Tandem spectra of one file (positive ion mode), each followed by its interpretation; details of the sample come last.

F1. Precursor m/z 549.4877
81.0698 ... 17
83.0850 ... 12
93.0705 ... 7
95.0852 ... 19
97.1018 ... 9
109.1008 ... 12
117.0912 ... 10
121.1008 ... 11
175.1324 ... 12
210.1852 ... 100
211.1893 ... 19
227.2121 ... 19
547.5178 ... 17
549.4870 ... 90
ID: Tentative composition C35H65O4+. Eluted at 1114 s.

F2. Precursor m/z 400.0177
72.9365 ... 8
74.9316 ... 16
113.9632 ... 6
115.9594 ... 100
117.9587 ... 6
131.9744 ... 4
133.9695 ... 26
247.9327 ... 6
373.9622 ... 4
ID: Likely inorganic or metal-containing ion. Eluted at 1412 s.

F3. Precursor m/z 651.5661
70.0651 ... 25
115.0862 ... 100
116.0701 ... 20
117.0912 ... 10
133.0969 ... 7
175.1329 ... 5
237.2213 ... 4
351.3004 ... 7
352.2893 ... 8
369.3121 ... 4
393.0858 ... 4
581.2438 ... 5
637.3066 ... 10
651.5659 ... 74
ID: [M+H]+ of C39H74N2O5; a weak lead is CCCCCCCCC=CCCCCCCCCCCCC(=O)OC(CCCCC)CCCCCC(=O)NC(CCCN)C(=O)O or something close to it. Class: Carboxylic acids and derivatives. Eluted at 952 s.
Peaks: m/z 651.5659 precursor; m/z 351.3004 C21H39N2O2+; m/z 175.1329 C9H19O3+; m/z 133.0969 C5H13N2O2+; m/z 116.0701 C5H10NO2+; m/z 115.0862 C5H11N2O+; m/z 70.0651 C4H8N+

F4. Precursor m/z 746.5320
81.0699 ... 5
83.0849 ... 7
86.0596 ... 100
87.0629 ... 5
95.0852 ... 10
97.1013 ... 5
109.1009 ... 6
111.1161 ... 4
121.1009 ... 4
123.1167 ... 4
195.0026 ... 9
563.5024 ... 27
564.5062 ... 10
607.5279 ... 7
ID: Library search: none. Candidate ion formulas, none certain: C47H72NO6+ (88% of fragment height). Low-mass fragments fit 109.1009 C8H13+, 97.1013 C7H13+, 95.0852 C7H11+, 86.0596 C4H8NO+, 83.0849 C6H11+, 81.0699 C6H9+. Eluted at 1115 s.

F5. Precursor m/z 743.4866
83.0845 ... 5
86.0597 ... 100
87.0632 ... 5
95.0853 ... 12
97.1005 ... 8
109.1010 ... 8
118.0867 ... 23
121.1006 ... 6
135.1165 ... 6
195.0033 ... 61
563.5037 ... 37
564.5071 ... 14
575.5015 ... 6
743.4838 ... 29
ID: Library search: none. Formula: undetermined. Low-mass fragments fit 135.1165 C10H15+, 121.1006 C9H13+, 118.0867 C5H12NO2+, 109.1010 C8H13+, 97.1005 C7H13+, 95.0853 C7H11+, 86.0597 C4H8NO+, 83.0845 C6H11+. Eluted at 1132 s.

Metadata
Source: Burkholderia cenocepacia
Instrument: impact II
Sample: method: positive mode, impact II; medium: M9 minimal medium; genotype: wild type; strain: J2315; extract: ethyl acetate
Title: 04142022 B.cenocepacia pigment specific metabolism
